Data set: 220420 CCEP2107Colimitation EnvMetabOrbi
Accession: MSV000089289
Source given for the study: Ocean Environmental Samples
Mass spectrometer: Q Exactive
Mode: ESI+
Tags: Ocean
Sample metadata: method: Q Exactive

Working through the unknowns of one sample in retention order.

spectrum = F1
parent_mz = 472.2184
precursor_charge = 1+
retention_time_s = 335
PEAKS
89.060 = 15 "C4H9O2+";
99.044 = 6 "C5H7O2+";
109.101 = 18 "C8H13+";
133.086 = 12 "C6H13O3+";
155.107 = 39 "C9H15O2+";
173.117 = 9 "C9H17O3+";
229.144 = 100 "C12H21O4+";
299.127 = 6;
313.143 = 7 "C19H21O4+";
331.154 = 6 "C19H23O5+";
341.139 = 8 "C20H21O5+";
359.149 = 9 "C20H23O6+";
373.167 = 7;
377.122 = 6 "C19H21O8+";
377.160 = 6 "C20H25O7+";
387.144 = 7 "C21H23O7+";
391.137 = 7;
391.176 = 11 "C21H27O7+";
401.158 = 7;
405.158 = 9;
419.173 = 15;
437.188 = 15
Result: C22H34NO10+; most likely C22H30O10 as [M+NH4]+. No structure assigned. This scan alone may not settle the call.

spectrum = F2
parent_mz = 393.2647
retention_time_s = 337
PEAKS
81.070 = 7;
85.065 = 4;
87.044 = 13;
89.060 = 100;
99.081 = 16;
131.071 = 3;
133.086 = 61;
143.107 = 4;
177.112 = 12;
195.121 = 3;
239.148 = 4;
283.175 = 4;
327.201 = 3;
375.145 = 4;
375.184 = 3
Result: Small ions: 133.086 C6H13O3+, 99.081 C6H11O+, 89.060 C4H9O2+, 87.044 C4H7O2+, 81.070 C6H9+. Often a marker: 133.086 (polyethylene glycol unit), 89.060 (polyethylene glycol unit); isomers are possible. Tentative formulas, best first: C23H37O5+ (score 0.38, explains 65%). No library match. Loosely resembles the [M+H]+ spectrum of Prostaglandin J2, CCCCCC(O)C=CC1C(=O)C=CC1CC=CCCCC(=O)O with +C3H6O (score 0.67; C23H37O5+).

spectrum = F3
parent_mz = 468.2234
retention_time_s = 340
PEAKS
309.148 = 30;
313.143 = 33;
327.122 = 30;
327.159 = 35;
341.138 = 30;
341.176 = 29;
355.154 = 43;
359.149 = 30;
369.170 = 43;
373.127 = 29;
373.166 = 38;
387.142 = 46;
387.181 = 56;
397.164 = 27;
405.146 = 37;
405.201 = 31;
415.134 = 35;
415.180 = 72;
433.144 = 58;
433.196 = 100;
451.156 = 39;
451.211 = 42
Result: C23H34NO9+; most likely C23H30O9 as [M+NH4]+. No structure assigned.
